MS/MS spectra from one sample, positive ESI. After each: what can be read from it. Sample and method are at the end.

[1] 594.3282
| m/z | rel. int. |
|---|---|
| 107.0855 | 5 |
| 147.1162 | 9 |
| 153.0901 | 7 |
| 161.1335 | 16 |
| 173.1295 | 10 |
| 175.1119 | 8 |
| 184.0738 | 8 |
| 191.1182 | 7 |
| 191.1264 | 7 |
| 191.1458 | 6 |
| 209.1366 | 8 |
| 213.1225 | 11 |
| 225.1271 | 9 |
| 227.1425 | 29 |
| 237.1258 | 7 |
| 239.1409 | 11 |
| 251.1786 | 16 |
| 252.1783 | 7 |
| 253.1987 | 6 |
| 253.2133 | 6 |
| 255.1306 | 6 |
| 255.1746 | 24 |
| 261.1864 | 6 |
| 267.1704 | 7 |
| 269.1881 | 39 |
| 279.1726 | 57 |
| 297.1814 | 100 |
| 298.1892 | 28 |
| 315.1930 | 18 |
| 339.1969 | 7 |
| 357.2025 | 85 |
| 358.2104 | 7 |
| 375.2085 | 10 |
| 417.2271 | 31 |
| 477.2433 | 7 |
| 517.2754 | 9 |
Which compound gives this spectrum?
Low-mass fragments fit 147.1162 C11H15+, 107.0855 C8H11+. No formula scored well. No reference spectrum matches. tR 401 s.

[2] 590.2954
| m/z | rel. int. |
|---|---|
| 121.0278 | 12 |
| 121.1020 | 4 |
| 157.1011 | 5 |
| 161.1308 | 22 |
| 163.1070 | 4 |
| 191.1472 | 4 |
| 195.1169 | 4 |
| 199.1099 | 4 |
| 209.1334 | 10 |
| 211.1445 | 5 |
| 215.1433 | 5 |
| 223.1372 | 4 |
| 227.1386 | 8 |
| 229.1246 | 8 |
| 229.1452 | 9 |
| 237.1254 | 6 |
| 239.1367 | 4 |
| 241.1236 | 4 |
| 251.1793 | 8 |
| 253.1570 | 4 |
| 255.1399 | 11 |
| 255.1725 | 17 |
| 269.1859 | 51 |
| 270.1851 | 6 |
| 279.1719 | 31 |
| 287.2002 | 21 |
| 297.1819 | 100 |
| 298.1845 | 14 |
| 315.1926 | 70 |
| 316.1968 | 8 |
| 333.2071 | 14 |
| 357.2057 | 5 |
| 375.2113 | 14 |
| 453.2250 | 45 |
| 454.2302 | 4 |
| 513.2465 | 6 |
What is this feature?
C31H44NO10+; most likely C31H40O10 as [M+NH4]+. No structure assigned. Confidence 0.83. tR 405 s.

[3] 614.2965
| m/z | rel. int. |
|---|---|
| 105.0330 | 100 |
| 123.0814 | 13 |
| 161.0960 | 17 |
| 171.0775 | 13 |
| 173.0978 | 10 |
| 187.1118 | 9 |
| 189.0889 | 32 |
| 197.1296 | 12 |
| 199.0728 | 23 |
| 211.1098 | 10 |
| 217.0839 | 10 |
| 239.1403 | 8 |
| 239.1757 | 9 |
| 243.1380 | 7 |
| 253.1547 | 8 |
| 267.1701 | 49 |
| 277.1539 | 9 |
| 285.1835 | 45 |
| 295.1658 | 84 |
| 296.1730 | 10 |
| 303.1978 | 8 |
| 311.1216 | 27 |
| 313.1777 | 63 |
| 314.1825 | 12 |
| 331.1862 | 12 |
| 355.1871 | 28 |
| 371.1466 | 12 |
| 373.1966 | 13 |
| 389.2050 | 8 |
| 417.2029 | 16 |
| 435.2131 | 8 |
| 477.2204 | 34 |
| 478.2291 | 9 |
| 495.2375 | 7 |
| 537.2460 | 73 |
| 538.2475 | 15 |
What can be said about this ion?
C33H44NO10+; most likely C33H40O10 as [M+NH4]+. No structure assigned. Confidence 0.84. tR 404 s.

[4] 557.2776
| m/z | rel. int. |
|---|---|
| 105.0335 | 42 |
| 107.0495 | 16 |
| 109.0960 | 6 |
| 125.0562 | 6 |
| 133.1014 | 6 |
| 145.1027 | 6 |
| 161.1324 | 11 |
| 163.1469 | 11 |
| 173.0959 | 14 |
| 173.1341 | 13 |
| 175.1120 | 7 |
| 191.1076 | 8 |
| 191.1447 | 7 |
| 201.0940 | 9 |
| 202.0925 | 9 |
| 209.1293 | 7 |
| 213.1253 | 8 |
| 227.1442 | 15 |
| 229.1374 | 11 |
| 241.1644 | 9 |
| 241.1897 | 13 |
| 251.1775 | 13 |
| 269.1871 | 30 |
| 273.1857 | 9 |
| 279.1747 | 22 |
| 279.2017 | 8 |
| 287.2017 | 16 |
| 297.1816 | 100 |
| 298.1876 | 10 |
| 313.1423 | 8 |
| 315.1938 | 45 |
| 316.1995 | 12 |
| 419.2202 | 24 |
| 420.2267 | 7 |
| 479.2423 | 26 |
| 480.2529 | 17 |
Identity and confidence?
Best ion formula, uncertain: C28H45O9S+. Confidence 0.74. tR 407 s.

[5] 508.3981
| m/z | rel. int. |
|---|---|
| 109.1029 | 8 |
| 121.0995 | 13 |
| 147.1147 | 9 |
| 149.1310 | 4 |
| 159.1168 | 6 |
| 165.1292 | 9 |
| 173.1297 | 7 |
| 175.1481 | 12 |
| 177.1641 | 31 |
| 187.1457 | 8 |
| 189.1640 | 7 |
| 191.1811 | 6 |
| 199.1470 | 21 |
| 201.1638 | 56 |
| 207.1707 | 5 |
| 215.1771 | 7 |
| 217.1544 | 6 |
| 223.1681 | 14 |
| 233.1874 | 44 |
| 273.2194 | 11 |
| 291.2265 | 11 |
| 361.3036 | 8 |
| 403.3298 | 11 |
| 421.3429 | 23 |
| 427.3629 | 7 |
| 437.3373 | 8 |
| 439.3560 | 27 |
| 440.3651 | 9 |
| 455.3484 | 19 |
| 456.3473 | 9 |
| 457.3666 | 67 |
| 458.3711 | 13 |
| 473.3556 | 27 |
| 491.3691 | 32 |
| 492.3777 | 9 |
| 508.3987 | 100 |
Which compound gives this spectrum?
Neutral losses: NH3 to 491.3691. C30H54NO5+; most likely C30H50O5 as [M+NH4]+. No structure assigned. tR 387 s.

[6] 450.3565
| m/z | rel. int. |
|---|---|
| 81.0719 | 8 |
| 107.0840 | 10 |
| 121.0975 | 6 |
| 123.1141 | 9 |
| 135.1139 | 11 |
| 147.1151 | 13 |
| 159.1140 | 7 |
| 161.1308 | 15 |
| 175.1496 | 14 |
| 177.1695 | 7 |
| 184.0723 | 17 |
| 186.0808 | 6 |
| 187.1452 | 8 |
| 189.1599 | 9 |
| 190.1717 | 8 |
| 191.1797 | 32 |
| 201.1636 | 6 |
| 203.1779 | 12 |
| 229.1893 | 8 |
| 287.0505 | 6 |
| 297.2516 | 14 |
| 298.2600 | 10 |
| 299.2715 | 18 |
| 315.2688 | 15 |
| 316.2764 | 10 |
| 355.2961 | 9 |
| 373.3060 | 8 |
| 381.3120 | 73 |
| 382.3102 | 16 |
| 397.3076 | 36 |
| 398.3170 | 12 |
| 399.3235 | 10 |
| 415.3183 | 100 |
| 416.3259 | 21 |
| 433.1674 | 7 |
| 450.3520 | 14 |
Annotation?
Neutral losses: H2O + NH3 to 415.3183. Best ion formula, uncertain: C27H48NO4+. Confidence 0.81. tR 405 s.
Chance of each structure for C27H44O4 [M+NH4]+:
15% 1-alpha-25,26-dihydroxy-vitamin D3, C=C1C(=CC=C2CCCC3(C)C2CCC3C(C)CCCC(C)(O)CO)CC(O)CC1O
4% C=C1CCC(O)CC1=CC=C1CCCC2(C)C1CCC2C(C)CCC(O)C(C)(O)CO
4% CC1(C)C(O)CCC2(C)C1CCC1(C)C2CCC2C1(C)CCC2(O)C1(C)CCC(=O)O1
77% something else

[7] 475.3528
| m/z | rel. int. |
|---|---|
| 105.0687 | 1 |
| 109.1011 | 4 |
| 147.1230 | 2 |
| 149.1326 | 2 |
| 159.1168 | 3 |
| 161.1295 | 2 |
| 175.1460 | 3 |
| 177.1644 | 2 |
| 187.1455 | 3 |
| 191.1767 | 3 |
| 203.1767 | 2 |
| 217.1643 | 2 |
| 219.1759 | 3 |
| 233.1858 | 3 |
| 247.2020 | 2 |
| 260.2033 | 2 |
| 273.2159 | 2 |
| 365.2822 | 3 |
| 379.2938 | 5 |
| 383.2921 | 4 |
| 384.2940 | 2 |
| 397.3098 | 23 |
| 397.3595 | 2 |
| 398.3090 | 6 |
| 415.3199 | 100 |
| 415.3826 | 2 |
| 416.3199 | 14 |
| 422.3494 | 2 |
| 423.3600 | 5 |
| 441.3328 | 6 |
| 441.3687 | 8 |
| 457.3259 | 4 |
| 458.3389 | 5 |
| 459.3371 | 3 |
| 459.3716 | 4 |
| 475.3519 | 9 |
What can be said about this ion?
Best ion formula, uncertain: C28H47N2O4+. Confidence 0.78. tR 411 s.

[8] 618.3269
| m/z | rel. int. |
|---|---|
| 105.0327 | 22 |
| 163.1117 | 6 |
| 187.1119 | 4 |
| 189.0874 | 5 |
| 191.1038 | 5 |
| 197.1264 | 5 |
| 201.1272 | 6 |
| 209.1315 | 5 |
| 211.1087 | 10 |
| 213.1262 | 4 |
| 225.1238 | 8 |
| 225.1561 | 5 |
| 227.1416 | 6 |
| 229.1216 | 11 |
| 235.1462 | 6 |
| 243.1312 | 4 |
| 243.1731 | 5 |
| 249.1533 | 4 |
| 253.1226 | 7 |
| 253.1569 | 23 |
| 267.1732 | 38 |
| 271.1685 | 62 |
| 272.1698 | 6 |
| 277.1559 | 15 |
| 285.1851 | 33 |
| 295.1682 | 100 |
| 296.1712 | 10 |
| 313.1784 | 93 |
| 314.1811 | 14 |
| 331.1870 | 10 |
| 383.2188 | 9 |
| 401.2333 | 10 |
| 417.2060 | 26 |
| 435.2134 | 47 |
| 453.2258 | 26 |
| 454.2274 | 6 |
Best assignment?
C33H48NO10+; most likely C33H44O10 as [M+NH4]+. No structure assigned. Confidence 0.88. tR 385 s.

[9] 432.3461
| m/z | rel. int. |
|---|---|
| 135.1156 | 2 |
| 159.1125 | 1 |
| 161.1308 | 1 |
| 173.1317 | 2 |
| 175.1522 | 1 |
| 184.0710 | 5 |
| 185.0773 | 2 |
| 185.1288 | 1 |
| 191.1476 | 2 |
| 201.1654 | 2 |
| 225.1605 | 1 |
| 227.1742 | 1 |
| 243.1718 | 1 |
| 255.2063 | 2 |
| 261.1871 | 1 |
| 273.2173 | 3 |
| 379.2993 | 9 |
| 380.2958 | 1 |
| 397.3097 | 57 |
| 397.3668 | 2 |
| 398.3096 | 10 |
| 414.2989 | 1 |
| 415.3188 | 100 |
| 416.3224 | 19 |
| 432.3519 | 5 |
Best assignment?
Neutral losses: NH3 to 415.3188. Best ion formula, uncertain: C27H46NO3+. Another ion of the same compound would help confirm this. Confidence 0.88. tR 398 s.

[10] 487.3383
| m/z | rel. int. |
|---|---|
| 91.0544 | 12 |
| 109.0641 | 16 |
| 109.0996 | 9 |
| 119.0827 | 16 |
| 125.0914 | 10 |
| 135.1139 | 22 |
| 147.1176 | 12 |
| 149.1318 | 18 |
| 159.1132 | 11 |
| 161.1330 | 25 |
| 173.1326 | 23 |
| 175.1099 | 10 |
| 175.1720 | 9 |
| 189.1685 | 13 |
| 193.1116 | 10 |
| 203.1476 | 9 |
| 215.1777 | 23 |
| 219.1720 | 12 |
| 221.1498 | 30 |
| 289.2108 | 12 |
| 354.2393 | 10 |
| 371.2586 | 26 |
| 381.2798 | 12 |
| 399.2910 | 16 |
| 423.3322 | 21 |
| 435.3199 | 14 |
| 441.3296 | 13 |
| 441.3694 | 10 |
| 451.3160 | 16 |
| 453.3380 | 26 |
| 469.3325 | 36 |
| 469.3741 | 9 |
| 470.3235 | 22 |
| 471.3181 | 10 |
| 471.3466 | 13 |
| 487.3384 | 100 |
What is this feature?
Neutral losses: 2 H2O to 451.3160, CH2O2 to 441.3296. Best ion formula, uncertain: C30H47O5+. This scan alone may not settle the call. tR 390 s.

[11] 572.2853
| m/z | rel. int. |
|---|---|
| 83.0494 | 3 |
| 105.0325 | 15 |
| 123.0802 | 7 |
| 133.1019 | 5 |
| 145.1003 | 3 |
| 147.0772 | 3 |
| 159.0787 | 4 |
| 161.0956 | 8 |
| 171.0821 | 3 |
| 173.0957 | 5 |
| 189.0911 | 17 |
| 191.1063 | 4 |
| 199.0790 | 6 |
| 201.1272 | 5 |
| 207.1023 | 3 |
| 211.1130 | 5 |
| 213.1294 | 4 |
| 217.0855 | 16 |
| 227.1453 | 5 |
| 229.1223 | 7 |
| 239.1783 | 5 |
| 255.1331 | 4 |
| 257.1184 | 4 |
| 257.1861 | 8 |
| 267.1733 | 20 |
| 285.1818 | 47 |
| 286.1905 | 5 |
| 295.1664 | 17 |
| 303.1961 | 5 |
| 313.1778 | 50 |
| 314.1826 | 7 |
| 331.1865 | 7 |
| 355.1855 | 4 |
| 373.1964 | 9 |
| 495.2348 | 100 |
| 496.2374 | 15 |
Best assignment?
Best ion formula, uncertain: C31H42NO9+. This spectrum alone may not be enough to confirm it. Confidence 0.50. tR 396 s.

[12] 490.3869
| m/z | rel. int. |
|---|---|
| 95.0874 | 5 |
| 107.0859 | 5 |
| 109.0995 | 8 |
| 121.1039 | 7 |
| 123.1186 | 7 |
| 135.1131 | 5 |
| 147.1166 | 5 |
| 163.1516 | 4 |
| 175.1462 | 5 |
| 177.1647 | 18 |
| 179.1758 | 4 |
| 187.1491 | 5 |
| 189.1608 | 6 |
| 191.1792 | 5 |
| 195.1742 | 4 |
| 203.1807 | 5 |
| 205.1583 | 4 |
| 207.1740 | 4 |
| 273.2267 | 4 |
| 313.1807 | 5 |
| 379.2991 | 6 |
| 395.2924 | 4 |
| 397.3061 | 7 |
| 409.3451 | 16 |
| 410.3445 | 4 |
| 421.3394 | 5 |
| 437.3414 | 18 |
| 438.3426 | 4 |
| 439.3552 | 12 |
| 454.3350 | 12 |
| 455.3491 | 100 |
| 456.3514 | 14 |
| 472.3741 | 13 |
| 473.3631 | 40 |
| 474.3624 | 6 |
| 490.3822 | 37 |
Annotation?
Neutral losses: H2O to 472.3741, H2O + NH3 to 455.3491. C30H52NO4+; most likely C30H48O4 as [M+NH4]+. No structure assigned. This scan alone may not settle the call. Confidence 0.92. tR 411 s.
Chance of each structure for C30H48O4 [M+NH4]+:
7% Maslinic acid, CC1(C)CCC2(C(=O)O)CCC3(C)C(=CCC4C5(C)CC(O)C(O)C(C)(C)C5CCC43C)C2C1
3% Corosolic acid, CC1CCC2(C(=O)O)CCC3(C)C(=CCC4C5(C)CC(O)C(O)C(C)(C)C5CCC43C)C2C1C
90% something else

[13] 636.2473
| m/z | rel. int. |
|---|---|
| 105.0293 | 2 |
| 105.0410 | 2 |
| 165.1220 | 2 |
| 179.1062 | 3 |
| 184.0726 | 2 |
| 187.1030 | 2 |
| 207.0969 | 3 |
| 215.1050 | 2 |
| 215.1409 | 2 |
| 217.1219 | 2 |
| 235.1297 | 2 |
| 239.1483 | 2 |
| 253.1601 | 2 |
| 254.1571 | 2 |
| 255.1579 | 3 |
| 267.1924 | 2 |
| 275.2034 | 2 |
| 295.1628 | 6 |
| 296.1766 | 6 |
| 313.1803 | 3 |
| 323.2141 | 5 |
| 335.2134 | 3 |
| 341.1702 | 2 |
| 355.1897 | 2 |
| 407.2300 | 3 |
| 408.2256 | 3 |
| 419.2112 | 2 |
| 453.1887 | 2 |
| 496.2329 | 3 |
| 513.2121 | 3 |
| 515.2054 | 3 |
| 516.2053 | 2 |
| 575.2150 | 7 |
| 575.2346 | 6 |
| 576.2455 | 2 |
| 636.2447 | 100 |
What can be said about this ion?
Low-mass fragments fit 165.1220 C6H17N2O3+. No formula scored well. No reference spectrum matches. tR 388 s.

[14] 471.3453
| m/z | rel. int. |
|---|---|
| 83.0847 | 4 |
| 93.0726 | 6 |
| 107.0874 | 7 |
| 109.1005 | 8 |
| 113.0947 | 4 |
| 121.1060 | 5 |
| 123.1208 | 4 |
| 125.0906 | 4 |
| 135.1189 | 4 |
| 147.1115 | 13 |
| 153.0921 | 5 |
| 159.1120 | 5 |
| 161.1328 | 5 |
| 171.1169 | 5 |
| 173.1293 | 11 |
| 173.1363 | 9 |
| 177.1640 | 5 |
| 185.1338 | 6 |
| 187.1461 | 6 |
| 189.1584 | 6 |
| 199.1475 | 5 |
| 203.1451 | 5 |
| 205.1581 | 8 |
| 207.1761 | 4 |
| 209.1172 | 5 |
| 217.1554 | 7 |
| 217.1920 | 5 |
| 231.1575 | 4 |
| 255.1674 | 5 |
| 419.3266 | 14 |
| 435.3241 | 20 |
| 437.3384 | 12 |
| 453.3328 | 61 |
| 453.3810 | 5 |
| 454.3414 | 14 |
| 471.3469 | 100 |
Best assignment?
Neutral losses: H2O to 453.3328. Low-mass fragments fit 159.1120 C7H15N2O2+, 147.1115 C6H15N2O2+, 109.1005 C8H13+. No formula scored well. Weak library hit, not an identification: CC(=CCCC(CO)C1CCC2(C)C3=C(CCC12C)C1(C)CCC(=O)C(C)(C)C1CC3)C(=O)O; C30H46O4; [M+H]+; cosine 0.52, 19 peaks. tR 416 s.

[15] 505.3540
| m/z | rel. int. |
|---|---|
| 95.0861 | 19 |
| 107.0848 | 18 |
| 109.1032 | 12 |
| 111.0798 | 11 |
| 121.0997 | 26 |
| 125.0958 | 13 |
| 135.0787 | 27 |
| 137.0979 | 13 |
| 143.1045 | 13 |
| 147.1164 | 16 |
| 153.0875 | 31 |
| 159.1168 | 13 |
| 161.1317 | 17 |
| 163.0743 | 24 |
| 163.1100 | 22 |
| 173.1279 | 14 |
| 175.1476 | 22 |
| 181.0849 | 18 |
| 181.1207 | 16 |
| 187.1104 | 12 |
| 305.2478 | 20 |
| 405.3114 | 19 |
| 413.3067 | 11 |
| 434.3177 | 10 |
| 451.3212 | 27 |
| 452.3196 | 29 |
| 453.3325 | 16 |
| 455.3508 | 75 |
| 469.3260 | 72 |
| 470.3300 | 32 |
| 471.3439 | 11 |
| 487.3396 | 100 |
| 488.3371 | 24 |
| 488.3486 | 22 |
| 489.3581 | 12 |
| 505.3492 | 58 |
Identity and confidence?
Neutral losses: H2O to 487.3396, 3 H2O to 451.3212. Low-mass fragments fit 147.1164 C11H15+, 125.0958 C8H13O+, 107.0848 C8H11+. No formula scored well. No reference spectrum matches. tR 401 s.

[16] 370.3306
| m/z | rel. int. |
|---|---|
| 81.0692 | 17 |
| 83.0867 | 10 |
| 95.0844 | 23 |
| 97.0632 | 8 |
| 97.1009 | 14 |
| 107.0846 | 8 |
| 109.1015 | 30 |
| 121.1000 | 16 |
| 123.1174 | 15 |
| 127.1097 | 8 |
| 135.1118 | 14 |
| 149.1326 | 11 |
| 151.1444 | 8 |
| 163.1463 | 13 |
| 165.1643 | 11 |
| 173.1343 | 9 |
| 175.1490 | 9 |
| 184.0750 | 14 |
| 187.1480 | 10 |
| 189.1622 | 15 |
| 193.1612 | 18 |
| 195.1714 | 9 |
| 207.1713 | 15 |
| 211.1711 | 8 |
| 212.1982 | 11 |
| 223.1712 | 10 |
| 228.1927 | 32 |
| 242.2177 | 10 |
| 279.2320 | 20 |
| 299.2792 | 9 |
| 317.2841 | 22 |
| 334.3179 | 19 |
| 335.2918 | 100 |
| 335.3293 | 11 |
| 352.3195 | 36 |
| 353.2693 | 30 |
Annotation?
Neutral losses: H2O to 352.3195, H2O + NH3 to 335.2918. Best ion formula, uncertain: C22H44NO3+. This spectrum alone may not be enough to confirm it. tR 396 s.

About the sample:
Sample origin: Euphorbia acanthothamnos
Mass spectrometer: maXis
Study design: Pooled ethyl acetate extracts of 43 Euphorbia species from a botanical garden greenhouse were profiled by LC-MS/MS to compare specialized metabolite diversity across species and subgeneric clades. The design is a species survey with one pooled extract per species.
Extract: ethyl acetate then acetonitrile
Material: whole plant, pooled specimens
Setting: botanical garden greenhouse
Method: LC-MS/MS reverse phase C18, ESI positive, qTOF maXis II
Data set: Metabolomic profiles of 43 Euphorbia species
Tags: Euphorbia, LC-MS
MassIVE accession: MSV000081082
